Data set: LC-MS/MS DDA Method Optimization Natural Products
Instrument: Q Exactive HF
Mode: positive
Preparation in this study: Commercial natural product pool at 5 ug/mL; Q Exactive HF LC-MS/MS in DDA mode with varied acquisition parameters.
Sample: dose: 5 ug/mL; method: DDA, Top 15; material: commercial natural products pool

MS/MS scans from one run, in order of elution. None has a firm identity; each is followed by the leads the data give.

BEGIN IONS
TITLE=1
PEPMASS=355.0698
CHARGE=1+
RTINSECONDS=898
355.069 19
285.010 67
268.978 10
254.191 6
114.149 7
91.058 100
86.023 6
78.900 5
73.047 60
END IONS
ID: Reads as siloxane background ion. (p = 0.95)

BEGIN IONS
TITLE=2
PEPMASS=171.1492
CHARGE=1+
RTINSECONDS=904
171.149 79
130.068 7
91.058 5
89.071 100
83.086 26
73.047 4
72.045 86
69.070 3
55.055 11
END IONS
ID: Likely formula C9H18N2O ([M+H]+, ion C9H19N2O+). (p = 0.89).
Chance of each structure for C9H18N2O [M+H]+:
- 3-Cyclohexyl-1,1-dimethylurea, CN(C)C(=O)NC1CCCCC1, p=15%
- other, p=85%
Peaks:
- 171.149 precursor
- 89.071 C3H9N2O+
- 83.086 C6H11+
- 72.045 C3H6NO+
- 55.055 C4H7+

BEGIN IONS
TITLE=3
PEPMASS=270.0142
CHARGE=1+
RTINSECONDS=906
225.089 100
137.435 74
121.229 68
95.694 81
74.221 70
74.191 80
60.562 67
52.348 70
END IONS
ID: Likely magnesium adduct ion: MgC14H7O3Na+. A better scan would help confirm this. (p = 0.94)

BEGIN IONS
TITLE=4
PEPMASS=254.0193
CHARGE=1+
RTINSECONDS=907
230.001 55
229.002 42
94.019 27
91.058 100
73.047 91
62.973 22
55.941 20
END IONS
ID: Reads as metal adduct ion. A better scan would help confirm this. (p = 0.92)

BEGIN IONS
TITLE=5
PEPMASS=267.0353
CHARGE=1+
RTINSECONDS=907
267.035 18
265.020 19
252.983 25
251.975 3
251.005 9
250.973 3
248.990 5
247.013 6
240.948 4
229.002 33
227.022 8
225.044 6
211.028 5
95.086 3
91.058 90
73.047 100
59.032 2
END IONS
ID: Reads as metal adduct ion. A better scan would help confirm this. (p = 0.95)

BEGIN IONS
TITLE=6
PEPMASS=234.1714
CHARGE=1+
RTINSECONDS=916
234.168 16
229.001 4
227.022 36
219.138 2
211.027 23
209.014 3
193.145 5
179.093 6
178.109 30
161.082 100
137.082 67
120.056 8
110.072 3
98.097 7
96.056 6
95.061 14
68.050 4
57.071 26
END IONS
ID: Likely formula C12H19N5 ([M+H]+, ion C12H20N5+). (p = 0.75).
Peaks:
- 193.145 C10H17N4+
- 178.109 C8H12N5+
- 161.082 C8H9N4+
- 137.082 C6H9N4+
- 120.056 C6H6N3+
- 98.097 C6H12N+
- 96.056 C4H6N3+
- 95.061 C5H7N2+
- 68.050 C4H6N+
- 57.071 C4H9+

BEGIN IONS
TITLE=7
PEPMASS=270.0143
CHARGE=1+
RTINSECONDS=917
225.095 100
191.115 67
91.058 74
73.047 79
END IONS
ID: Reads as siloxane background ion. A better scan would help confirm this. (p = 0.93)

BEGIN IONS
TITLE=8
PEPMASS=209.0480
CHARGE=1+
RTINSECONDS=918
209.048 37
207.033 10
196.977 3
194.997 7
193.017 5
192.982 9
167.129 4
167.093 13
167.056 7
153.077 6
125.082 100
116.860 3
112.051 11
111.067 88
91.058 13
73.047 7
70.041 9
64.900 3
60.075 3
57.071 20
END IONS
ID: Fragments with one fitting formula: 111.067 C4H7N4+.
